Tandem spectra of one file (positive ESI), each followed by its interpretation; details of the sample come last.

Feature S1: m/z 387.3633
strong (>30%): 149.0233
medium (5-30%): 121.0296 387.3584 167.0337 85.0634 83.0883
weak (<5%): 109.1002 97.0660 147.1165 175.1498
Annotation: Ion formula probably C27H47O+. A better scan would help confirm this. Some main peaks are unassigned, so the spectrum may be mixed. Retention time: 7.2 min.

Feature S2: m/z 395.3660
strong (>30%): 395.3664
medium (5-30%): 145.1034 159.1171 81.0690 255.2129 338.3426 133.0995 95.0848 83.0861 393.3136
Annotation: Ion formula probably C29H47+. A better scan would help confirm this. Retention time: 7.4 min.

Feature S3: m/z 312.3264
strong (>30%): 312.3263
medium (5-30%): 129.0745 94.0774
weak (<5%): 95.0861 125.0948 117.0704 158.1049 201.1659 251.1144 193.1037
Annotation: Ion formula probably C20H42NO+. A better scan would help confirm this. Retention time: 7.3 min.

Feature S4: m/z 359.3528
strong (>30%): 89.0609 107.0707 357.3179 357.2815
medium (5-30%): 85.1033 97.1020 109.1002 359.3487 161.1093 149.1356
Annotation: Ion formula probably C22H47O3+. A better scan would help confirm this. Retention time: 7.4 min.

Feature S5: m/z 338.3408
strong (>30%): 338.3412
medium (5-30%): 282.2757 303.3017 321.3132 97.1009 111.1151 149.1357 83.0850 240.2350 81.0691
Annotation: The ion is C22H44NO+. Retention time: 7.3 min.

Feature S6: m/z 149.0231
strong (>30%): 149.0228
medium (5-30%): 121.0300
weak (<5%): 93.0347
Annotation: The ion is C8H5O3+. A better scan would help confirm this. Retention time: 7.2 min.

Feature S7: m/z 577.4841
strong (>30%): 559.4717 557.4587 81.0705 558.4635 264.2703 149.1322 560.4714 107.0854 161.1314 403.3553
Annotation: Ion formula probably C36H65O5+. Retention time: 7.4 min.

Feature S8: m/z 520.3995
strong (>30%): 520.4009 [C31H54NO5+ precursor] 250.1440 [C14H20NO3+]
medium (5-30%): 278.1416 149.0972 [C10H13O+] 296.1486 [C15H22NO5+] 251.1434 [C18H19O+]
weak (<5%): 209.1155 232.1304 191.1087 409.2780
Annotation: Ion formula probably C31H54NO5+. (p = 0.53). Retention time: 7.5 min.

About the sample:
Species: Homo sapiens
MS platform: maXis
Preparation in this study: Fecal samples extracted with ethanol; C18 reversed-phase UPLC on a Bruker maXis Impact, positive-mode LC-MS/MS.
Study design: Fecal samples from American Gut Project participants, a subset chosen for high or low plant consumption.
This injection: material: feces; method: C18 RP-UPLC, Bruker maXis Impact, positive mode; extract: ethanol
Project: AGP high/low plant consumption subset
Keywords: fecal, human
